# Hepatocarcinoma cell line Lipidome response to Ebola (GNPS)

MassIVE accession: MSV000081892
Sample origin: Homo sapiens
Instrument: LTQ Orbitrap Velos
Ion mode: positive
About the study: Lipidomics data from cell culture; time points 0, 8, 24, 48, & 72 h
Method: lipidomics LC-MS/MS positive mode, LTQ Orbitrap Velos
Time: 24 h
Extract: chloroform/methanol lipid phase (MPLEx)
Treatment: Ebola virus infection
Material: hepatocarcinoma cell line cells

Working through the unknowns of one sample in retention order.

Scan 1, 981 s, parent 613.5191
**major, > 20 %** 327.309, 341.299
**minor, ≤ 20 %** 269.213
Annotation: Best ion formula, uncertain: C40H69O4+. Some main peaks are unassigned, so the spectrum may be mixed.

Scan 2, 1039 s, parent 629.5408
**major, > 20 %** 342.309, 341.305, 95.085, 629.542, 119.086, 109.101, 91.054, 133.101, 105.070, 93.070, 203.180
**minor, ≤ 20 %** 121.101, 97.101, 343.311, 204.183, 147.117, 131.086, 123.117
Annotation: Low-mass fragments fit 147.117 C11H15+, 133.101 C10H13+, 131.086 C10H11+, 123.117 C9H15+, 121.101 C9H13+, 119.086 C9H11+, 109.101 C8H13+, 105.070 C8H9+, 97.101 C7H13+, 95.085 C7H11+, 93.070 C7H9+, 91.054 C7H7+. Commonly read as 91.054 (benzyl or tropylium), though other structures fit.

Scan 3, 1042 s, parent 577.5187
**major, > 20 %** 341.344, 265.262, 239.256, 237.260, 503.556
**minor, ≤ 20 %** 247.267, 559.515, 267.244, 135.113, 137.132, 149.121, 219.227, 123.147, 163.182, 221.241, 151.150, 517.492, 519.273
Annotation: Best ion formula, uncertain: C37H69O4+.

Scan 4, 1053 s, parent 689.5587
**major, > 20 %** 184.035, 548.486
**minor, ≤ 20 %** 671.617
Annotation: Best ion formula, uncertain: C38H78N2O6P+. A better scan would help confirm this.

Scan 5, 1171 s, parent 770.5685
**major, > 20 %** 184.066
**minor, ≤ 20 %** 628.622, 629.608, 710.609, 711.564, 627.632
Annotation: Best ion formula, uncertain: C43H81NO8P+.

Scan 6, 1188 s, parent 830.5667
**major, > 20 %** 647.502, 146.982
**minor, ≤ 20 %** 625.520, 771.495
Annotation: C46H82NNaO8P+; most likely C46H82NO8P as [M+Na]+. No structure assigned. Likely class: Glycerophospholipids. Estimated probability 0.78.
Peak assignments: 771.495 = C43H73NaO8P+ (C3H9N lost); 625.520 = C41H69O4+; 146.982 = C2H5NaO4P+

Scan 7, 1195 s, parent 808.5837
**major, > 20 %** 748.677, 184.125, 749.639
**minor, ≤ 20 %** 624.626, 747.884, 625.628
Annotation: Best ion formula, uncertain: C46H83NO8P+. Some main peaks are unassigned, so the spectrum may be mixed.

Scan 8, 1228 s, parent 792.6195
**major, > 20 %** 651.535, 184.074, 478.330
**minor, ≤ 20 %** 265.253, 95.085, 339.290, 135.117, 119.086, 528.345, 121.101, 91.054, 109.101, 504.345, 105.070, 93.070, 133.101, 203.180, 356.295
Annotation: Low-mass fragments fit 135.117 C10H15+, 133.101 C10H13+, 121.101 C9H13+, 119.086 C9H11+, 109.101 C8H13+, 105.070 C8H9+, 95.085 C7H11+, 93.070 C7H9+, 91.054 C7H7+.

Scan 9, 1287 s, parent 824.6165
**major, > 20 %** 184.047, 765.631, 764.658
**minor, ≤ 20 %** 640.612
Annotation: Best ion formula, uncertain: C47H87NO8P+. A better scan would help confirm this.

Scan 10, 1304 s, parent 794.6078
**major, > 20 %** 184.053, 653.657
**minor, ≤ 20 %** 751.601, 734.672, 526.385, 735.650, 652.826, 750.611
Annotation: Best ion formula, uncertain: C46H85NO7P+. A better scan would help confirm this.

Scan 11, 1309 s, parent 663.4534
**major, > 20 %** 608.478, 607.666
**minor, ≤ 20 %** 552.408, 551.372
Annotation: Composition C42H64O4P+; not identified further. A better scan would help confirm this.

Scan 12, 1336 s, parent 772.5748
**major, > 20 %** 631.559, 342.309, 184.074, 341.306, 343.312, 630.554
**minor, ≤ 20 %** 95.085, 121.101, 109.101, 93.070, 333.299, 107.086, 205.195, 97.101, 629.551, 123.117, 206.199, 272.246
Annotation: Best ion formula, uncertain: C43H81NO8P+. The selected precursor is its M+2 isotope peak. Estimated probability 0.84.

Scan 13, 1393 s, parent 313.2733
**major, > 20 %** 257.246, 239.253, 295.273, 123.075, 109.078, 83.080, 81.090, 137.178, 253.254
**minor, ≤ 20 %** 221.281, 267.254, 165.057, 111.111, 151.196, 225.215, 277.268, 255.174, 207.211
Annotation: Best ion formula, uncertain: C19H37O3+. A better scan would help confirm this. Some main peaks are unassigned, so the spectrum may be mixed.

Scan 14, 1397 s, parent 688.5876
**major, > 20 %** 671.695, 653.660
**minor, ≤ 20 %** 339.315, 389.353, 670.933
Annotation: Best ion formula, uncertain: C43H78NO5+. Some main peaks are unassigned, so the spectrum may be mixed.

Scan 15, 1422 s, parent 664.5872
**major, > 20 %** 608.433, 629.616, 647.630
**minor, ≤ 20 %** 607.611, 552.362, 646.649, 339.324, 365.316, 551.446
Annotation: Best ion formula, uncertain: C41H78NO5+. A better scan would help confirm this. Some main peaks are unassigned, so the spectrum may be mixed.

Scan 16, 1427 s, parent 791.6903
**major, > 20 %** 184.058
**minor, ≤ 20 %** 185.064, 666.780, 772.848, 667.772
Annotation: Best ion formula, uncertain: C45H94N2O6P+. The selected precursor is its M+2 isotope peak.

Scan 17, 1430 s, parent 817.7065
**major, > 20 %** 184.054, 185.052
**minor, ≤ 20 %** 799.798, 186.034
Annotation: Best ion formula, uncertain: C47H96N2O6P+. The selected precursor is its M+2 isotope peak.

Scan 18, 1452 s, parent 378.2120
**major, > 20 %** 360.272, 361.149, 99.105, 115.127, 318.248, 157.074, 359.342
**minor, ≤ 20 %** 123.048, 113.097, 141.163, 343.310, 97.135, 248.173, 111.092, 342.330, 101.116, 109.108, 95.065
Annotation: Low-mass fragments fit 113.097 C7H13O+, 111.092 C6H11N2+.

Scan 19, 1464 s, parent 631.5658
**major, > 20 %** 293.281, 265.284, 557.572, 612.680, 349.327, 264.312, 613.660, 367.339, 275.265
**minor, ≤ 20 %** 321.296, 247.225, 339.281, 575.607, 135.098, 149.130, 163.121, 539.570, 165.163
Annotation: Best ion formula, uncertain: C41H75O4+. Some main peaks are unassigned, so the spectrum may be mixed.

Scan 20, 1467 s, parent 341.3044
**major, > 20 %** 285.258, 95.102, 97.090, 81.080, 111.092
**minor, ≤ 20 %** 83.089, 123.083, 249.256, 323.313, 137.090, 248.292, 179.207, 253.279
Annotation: Best ion formula, uncertain: C21H41O3+. Some main peaks are unassigned, so the spectrum may be mixed.

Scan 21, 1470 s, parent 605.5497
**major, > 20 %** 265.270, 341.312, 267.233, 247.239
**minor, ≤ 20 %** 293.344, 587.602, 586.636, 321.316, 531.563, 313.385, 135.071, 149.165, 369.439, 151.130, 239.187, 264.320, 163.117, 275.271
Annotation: Best ion formula, uncertain: C39H73O4+.

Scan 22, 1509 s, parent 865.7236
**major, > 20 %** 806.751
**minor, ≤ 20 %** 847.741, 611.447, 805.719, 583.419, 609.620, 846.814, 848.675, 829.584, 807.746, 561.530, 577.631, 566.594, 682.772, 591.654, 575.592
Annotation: Best ion formula, uncertain: C51H97N2O8+. This ion alone may not settle the call.

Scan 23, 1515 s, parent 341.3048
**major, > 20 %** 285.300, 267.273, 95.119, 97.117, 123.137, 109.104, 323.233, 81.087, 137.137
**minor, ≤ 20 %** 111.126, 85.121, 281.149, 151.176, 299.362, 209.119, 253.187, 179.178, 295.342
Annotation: Composition C21H41O3+; not identified further. A better scan would help confirm this. Some main peaks are unassigned, so the spectrum may be mixed.

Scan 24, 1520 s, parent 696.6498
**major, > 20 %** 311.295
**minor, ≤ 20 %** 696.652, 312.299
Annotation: Best ion formula, uncertain: C43H86NO5+. Estimated probability 0.61.
Peak assignments: 696.652 = C43H86NO5+ (precursor); 311.295 = C20H39O2+
Possible structures for C43H86NO5 [M]+ (probability): 2-hydroxyethyl-methyl-bis(2-octadecanoyloxyethyl)azanium, CCCCCCCCCCCCCCCCCC(=O)OCC[N+](C)(CCO)CCOC(=O)CCCCCCCCCCCCCCCCC 48%; something else 52%

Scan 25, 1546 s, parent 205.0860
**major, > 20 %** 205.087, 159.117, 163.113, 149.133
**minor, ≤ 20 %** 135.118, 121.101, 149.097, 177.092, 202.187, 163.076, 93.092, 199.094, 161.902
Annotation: Best ion formula, uncertain: C12H13O3+. A better scan would help confirm this.
